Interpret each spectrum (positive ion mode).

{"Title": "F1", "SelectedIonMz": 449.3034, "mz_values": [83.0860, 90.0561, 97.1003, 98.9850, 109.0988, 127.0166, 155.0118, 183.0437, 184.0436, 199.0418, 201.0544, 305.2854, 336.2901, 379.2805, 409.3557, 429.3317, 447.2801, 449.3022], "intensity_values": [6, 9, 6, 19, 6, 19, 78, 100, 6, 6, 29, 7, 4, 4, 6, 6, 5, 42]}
Best ion formula, uncertain: C23H46O6P+. RT 596 s.
Candidates for C23H45O6P [M+H]+, with the chance of each: 0.10 CCCCCC=CCC=CCCCCCCCCOCC(O)COP(=O)(O)OCC (in silico) | 0.05 CCCCCCCCC=CCCCCCCCC1OCC(COP(=O)(OC)OC)O1 | 0.85 other
Assigned peaks: 83.0860 C6H11+ | 97.1003 C7H13+ | 98.9850 H4O4P+ | 305.2854 C21H37O+ | 449.3022 C23H46O6P+ precursor

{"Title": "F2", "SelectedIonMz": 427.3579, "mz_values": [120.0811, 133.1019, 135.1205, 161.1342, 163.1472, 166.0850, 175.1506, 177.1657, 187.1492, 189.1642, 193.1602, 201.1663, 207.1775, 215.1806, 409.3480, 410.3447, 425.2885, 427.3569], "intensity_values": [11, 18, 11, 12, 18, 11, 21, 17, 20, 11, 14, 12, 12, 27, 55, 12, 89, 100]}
Mass differences fit H2O to 409.3480. RT 596 s.

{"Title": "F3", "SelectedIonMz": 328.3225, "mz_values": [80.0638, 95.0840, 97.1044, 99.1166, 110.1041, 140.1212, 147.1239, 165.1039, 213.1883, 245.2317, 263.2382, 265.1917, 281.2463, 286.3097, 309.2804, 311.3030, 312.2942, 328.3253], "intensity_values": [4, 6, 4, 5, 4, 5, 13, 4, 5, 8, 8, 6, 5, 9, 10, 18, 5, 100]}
Best ion formula, uncertain: C20H42NO2+. RT 597 s.

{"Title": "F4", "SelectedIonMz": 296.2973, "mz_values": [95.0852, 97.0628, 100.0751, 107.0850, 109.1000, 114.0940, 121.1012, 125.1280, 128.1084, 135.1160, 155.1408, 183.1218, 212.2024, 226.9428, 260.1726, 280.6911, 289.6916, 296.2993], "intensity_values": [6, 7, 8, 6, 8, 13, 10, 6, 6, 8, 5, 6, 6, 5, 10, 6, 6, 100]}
Best ion formula, uncertain: C19H38NO+. A better scan would help confirm this. RT 599 s.

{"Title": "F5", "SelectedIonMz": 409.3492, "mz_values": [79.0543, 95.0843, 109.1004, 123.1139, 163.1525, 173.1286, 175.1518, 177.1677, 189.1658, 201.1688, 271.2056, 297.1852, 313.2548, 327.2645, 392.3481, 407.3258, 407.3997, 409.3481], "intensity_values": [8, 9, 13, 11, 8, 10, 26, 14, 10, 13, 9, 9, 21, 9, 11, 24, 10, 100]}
Best ion formula, uncertain: C29H45O+. A better scan would help confirm this. RT 599 s.

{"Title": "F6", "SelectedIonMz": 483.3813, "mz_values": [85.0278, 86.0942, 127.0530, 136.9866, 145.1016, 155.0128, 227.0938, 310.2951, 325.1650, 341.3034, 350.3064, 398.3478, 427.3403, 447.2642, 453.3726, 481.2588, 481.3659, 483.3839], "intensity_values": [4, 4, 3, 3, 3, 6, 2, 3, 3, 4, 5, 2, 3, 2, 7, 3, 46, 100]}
Best ion formula, uncertain: C30H52NaO3+. A better scan would help confirm this. RT 602 s.

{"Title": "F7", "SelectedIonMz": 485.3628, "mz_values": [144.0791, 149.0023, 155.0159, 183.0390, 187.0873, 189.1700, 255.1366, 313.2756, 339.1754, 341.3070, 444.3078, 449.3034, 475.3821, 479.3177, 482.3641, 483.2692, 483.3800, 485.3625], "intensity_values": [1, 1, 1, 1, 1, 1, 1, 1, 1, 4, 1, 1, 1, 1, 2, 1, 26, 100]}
Ion formula C29H50NaO4+; adduct and structure open. This ion alone may not settle the call. RT 604 s.

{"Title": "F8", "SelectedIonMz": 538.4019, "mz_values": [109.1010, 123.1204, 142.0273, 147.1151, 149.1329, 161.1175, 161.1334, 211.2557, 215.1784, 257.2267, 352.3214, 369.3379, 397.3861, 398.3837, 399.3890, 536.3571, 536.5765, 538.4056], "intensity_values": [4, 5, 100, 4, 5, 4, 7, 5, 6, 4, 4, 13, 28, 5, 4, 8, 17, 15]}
Tentatively CCC(CCC(C)C1CCC2C3CC=C4CC(OP(=O)(O)OCCN)CCC4(C)C3CCC12C)C(C)C or a related isomer (C31H56NO4P, [M+H]+). Likely class: Steroids and steroid derivatives. RT 607 s.
Candidates, with the chance of each: 0.42 CCC(CCC(C)C1CCC2C3CC=C4CC(OP(=O)(O)OCCN)CCC4(C)C3CCC12C)C(C)C as [M+H]+ | 0.04 C=COP(=O)(OCC)OC1CCC2(C)C(=CCC3C2CCC2(C)C(C(C)CCCC(C)C)CCC32)C1 as [M+NH4]+ | 0.54 other
Assigned peaks: 142.0273 C2H9NO4P+ | 149.1329 C11H17+ | 161.1334 C12H17+ | 215.1784 C16H23+ | 257.2267 C19H29+ | 397.3861 C29H49+ | 398.3837 C28H48N+ | 538.4056 C31H57NO4P+ precursor

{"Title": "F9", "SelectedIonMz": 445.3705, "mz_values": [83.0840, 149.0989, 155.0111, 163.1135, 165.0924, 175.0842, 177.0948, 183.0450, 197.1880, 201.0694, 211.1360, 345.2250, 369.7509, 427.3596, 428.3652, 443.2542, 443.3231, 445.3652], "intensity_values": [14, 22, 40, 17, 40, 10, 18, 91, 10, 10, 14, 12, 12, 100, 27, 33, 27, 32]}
Best ion formula, uncertain: C29H49O3+. RT 607 s.

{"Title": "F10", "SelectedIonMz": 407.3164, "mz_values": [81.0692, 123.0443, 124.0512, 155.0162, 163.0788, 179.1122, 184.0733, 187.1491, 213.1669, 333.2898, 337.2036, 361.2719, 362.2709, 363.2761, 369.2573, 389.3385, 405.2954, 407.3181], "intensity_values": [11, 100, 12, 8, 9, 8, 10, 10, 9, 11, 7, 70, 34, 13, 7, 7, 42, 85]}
Best ion formula, uncertain: C25H43O4+. RT 607 s.
Assigned peaks: 81.0692 C6H9+ | 123.0443 C7H7O2+ | 187.1491 C14H19+ | 213.1669 C16H21+ | 361.2719 C23H37O3+ (C2H6O lost) | 407.3181 C25H43O4+ precursor

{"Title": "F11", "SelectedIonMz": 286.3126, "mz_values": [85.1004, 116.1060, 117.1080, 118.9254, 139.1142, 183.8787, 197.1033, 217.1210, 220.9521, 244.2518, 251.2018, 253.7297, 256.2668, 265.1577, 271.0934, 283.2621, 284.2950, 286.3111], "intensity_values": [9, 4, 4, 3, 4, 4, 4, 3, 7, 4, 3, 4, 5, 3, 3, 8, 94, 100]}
Best ion formula, uncertain: C18H40NO+. A better scan would help confirm this. RT 609 s.

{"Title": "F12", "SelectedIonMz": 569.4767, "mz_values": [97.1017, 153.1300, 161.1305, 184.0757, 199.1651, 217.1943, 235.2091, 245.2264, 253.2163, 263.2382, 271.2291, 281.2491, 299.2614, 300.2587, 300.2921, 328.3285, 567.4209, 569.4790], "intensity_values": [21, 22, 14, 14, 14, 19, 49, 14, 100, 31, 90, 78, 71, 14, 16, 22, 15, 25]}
Best ion formula, uncertain: C34H65O6+. RT 609 s.
Assigned peaks: 97.1017 C7H13+ | 153.1300 C10H17O+ | 217.1943 C16H25+ | 235.2091 C16H27O+ | 245.2264 C18H29+ | 253.2163 C16H29O2+ | 263.2382 C18H31O+ | 271.2291 C16H31O3+ | 281.2491 C18H33O2+ | 299.2614 C18H35O3+ | 569.4790 C34H65O6+ precursor

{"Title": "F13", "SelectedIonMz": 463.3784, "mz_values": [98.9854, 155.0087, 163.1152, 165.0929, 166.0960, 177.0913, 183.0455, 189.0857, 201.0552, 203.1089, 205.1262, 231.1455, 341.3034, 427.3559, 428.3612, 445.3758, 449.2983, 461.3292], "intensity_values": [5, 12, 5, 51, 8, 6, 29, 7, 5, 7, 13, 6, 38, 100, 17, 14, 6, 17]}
Best ion formula, uncertain: C29H51O4+. RT 609 s.
Assigned peaks: 165.0929 C10H13O2+ | 177.0913 C11H13O2+ | 203.1089 C13H15O2+ | 341.3034 C21H41O3+ | 427.3559 C29H47O2+ (2 H2O lost)

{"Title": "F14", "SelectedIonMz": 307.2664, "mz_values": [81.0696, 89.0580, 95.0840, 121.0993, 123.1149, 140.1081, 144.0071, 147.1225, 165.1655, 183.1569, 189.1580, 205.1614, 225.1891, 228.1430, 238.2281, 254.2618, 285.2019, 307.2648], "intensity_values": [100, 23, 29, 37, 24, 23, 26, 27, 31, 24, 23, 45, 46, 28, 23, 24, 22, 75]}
Best ion formula, uncertain: C20H35O2+. Much of the strong signal is not assigned to this ion. RT 610 s.

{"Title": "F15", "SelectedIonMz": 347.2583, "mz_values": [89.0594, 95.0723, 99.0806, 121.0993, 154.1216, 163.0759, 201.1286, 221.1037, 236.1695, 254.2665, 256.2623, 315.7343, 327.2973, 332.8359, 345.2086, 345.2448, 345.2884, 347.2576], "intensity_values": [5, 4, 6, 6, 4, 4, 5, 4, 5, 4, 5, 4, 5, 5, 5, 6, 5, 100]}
Best ion formula, uncertain: C20H36NaO3+. A better scan would help confirm this. RT 610 s.

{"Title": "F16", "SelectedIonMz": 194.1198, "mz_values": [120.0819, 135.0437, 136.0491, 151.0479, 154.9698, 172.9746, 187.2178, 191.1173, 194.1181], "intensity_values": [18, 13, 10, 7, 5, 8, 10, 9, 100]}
Ion formula C11H16NO2+; adduct and structure open. A better scan would help confirm this. RT 612 s.

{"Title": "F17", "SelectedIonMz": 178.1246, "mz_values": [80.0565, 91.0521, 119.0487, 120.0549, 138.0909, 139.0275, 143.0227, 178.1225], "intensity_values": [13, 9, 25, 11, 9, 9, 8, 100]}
Best ion formula, uncertain: C11H16NO+. RT 612 s.

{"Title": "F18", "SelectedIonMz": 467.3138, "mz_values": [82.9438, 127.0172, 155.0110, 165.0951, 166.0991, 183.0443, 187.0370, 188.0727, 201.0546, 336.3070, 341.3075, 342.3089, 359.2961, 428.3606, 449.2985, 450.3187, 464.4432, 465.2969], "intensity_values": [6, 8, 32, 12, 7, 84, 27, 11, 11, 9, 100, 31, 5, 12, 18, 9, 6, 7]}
C23H48O7P+; most likely C23H47O7P as [M+H]+. No structure assigned. RT 613 s.

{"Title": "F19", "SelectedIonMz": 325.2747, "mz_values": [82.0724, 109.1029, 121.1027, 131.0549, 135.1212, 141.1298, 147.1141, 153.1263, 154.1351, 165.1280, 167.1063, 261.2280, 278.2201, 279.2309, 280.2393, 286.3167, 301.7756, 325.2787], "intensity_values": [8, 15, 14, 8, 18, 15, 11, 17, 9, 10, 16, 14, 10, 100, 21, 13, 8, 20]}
Best ion formula, uncertain: C20H37O3+. RT 615 s.
Assigned peaks: 109.1029 C8H13+ | 121.1027 C9H13+ | 141.1298 C9H17O+ | 153.1263 C10H17O+ | 165.1280 C11H17O+ | 167.1063 C10H15O2+ | 279.2309 C18H31O2+ (C2H6O lost) | 325.2787 C20H37O3+ precursor

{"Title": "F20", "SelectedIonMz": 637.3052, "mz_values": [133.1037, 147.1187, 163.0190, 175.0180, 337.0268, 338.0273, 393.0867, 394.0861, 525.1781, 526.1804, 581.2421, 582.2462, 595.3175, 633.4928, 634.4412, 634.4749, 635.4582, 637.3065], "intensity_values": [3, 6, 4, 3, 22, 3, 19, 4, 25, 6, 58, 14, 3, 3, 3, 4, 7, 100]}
Best ion formula, uncertain: C33H51O8P2+. RT 615 s.
Candidates for C33H50O8P2 [M+H]+, with the chance of each: 0.47 CC(C)(C)c1ccc(OP2(=O)OCC3(CO2)COP(=O)(Oc2ccc(C(C)(C)C)cc2C(C)(C)C)OC3)c(C(C)(C)C)c1 | 0.53 other
Assigned peaks: 133.1037 C10H13+ | 147.1187 C11H15+ | 393.0867 C15H23O8P2+ | 525.1781 C25H35O8P2+ | 581.2421 C29H43O8P2+ (C4H8 lost) | 637.3065 C33H51O8P2+ precursor

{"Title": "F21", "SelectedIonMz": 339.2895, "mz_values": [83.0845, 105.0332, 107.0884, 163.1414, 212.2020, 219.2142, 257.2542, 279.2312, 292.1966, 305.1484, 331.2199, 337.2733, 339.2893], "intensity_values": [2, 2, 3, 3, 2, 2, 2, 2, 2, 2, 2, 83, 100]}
Best ion formula, uncertain: C21H39O3+. A better scan would help confirm this. RT 616 s.

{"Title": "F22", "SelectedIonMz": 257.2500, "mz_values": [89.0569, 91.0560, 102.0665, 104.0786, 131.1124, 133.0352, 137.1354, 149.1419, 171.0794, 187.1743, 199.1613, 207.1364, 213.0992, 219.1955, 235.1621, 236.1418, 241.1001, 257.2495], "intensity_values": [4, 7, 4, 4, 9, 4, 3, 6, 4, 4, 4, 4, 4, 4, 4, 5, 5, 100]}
Best ion formula, uncertain: C16H33O2+. A better scan would help confirm this. RT 619 s.

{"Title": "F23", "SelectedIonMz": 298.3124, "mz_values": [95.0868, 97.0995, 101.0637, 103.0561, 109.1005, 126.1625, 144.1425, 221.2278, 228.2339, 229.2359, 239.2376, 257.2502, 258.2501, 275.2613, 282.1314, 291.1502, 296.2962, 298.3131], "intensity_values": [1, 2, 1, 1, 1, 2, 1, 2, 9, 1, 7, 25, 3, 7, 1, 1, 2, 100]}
Best ion formula, uncertain: C19H40NO+. RT 619 s.

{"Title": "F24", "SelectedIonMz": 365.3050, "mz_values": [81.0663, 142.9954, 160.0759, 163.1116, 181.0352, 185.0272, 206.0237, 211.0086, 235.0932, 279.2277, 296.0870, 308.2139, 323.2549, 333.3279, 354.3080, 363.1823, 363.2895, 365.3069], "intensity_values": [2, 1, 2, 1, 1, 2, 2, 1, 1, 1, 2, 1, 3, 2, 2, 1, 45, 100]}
Ion formula C21H42NaO3+; adduct and structure open. This ion alone may not settle the call. RT 623 s.

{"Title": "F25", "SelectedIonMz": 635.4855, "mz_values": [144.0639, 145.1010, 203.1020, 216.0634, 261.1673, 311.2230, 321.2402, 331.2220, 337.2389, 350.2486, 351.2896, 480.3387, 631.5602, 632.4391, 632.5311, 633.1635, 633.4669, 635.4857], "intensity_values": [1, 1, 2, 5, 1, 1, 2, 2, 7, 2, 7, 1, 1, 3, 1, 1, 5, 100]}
Best ion formula, uncertain: C36H68NaO7+. A better scan would help confirm this. RT 625 s.

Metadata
Species: Mus musculus
Instrument: maXis
Preparation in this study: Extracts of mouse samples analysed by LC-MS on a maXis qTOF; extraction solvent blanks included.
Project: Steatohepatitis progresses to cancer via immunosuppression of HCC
